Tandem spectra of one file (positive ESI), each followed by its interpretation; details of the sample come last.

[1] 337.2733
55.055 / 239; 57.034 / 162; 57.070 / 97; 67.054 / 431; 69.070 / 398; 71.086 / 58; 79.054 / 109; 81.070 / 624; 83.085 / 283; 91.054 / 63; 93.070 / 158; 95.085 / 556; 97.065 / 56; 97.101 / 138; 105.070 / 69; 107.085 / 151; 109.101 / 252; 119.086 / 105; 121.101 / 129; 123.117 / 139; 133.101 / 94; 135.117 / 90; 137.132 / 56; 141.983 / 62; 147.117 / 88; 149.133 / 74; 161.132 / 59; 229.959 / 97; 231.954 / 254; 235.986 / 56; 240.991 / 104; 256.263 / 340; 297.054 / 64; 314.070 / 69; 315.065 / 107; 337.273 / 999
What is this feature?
A weak lead: MG 18:2, C21H38O4, [M+H-H2O]+. Confidence 0.69. Observed at 9.1 min.
Peak assignments: 337.273 C21H37O3+ precursor; 161.132 C12H17+; 149.133 C11H17+; 147.117 C11H15+; 137.132 C10H17+; 135.117 C10H15+; 133.101 C10H13+; 123.117 C9H15+; 121.101 C9H13+; 119.086 C9H11+; 109.101 C8H13+; 107.085 C8H11+; 105.070 C8H9+; 97.101 C7H13+; 97.065 C6H9O+; 95.085 C7H11+; 93.070 C7H9+; 91.054 C7H7+; 83.085 C6H11+; 81.070 C6H9+; 79.054 C6H7+; 71.086 C5H11+; 69.070 C5H9+; 67.054 C5H7+; 57.070 C4H9+; 57.034 C3H5O+; 55.055 C4H7+

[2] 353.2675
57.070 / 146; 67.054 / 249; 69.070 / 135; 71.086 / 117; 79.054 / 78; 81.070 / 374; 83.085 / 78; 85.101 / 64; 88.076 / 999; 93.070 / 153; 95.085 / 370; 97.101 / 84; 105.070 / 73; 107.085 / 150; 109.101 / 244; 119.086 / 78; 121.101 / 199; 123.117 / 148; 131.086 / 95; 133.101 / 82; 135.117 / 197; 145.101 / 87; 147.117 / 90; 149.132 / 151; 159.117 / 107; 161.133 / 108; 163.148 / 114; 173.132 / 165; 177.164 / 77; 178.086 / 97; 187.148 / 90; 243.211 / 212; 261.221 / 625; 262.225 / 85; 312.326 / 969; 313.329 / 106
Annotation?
Composition C21H37O4+; not identified further. Confidence 0.96. Observed at 9.1 min.
Peak assignments: 261.221 C18H29O+ (C3H8O3 lost); 243.211 C18H27+; 187.148 C14H19+; 177.164 C13H21+; 173.132 C13H17+; 163.148 C12H19+; 161.133 C12H17+; 159.117 C12H15+; 149.132 C11H17+; 147.117 C11H15+; 145.101 C11H13+; 135.117 C10H15+; 133.101 C10H13+; 131.086 C10H11+; 123.117 C9H15+; 121.101 C9H13+; 119.086 C9H11+; 109.101 C8H13+; 107.085 C8H11+; 105.070 C8H9+; 97.101 C7H13+; 95.085 C7H11+; 93.070 C7H9+; 85.101 C6H13+; 83.085 C6H11+; 81.070 C6H9+; 79.054 C6H7+; 71.086 C5H11+; 69.070 C5H9+; 67.054 C5H7+; 57.070 C4H9+

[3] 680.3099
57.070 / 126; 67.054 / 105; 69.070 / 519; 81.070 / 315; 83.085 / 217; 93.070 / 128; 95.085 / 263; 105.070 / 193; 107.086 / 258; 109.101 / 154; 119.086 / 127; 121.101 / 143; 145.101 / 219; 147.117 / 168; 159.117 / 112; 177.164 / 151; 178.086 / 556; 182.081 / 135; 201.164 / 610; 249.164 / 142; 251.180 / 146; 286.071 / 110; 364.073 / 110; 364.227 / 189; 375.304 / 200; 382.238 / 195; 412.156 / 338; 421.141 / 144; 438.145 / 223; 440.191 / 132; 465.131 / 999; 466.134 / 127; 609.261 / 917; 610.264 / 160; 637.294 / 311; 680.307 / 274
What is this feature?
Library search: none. Candidate ion formulas, none certain: C30H50NO16+ (96% of fragment height). By mass alone: 159.117 C12H15+, 147.117 C11H15+, 145.101 C11H13+, 121.101 C9H13+, 119.086 C9H11+, 109.101 C8H13+, 107.086 C8H11+, 105.070 C8H9+, 95.085 C7H11+, 93.070 C7H9+, 83.085 C6H11+, 81.070 C6H9+, 69.070 C5H9+, 67.054 C5H7+, 57.070 C4H9+. Observed at 9.1 min.

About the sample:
Source: Alternaria
Mass spectrometer: Q Exactive
Sample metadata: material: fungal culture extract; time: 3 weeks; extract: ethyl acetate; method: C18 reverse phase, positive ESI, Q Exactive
Project: Chemical and Genetic Fungal Diversity
Tags: LCMS, ALTERNARIA
